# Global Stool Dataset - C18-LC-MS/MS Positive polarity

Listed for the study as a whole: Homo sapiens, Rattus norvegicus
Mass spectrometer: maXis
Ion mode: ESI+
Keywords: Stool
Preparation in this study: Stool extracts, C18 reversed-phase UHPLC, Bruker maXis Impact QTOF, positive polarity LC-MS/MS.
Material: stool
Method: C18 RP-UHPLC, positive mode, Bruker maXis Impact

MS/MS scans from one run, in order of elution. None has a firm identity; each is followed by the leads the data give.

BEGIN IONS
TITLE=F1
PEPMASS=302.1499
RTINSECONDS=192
114.0555 5 C5H8NO2+
115.0550 4 C9H7+
116.0704 9 C5H10NO2+
117.0584 3
118.0641 4
125.0702 4 C6H9N2O+
130.0647 22 C9H8N+
132.0804 47 C9H10N+
133.0837 5
142.0652 13 C10H8N+
143.0703 4
143.1178 16 C7H15N2O+
144.0811 10 C10H10N+
159.0911 100 C10H11N2+
160.0943 14
170.0597 25 C11H8NO+
171.0630 3
285.1222 8 C16H17N2O3+ loss of NH3
END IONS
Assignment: [M+H]+ of C16H19N3O3; probably trp-pro, NC(Cc1c[nH]c2ccccc12)C(=O)N1CCCC1C(=O)O or a near isomer. Likely class: Carboxylic acids and derivatives. Estimated probability 0.83.
Possible structures for C16H19N3O3 [M+H]+ (probability): 0.83 trp-pro, NC(Cc1c[nH]c2ccccc12)C(=O)N1CCCC1C(=O)O; 0.17 none of these

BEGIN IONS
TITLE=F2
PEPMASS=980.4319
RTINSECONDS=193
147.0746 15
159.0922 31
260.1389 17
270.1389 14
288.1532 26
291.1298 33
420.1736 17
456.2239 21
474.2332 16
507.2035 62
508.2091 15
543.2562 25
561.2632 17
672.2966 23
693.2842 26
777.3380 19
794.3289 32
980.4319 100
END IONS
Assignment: Low-mass fragments fit 147.0746 C5H11N2O3+.

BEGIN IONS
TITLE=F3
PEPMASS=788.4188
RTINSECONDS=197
169.1354 26 C9H17N2O+
186.0883 22 C7H12N3O3+
197.1297 47 C10H17N2O2+
282.1469 29
284.1603 17
299.1727 34
316.1884 100
317.1911 17
386.2041 16
403.2198 21
420.1926 15
437.2150 16
438.2008 16
445.2408 15
455.2264 38
473.2359 33
770.4067 26 C33H56N9O12+ loss of H2O
788.4175 89 C33H58N9O13+ (precursor)
END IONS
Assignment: Ion formula probably C33H58N9O13+. Estimated probability 0.68.
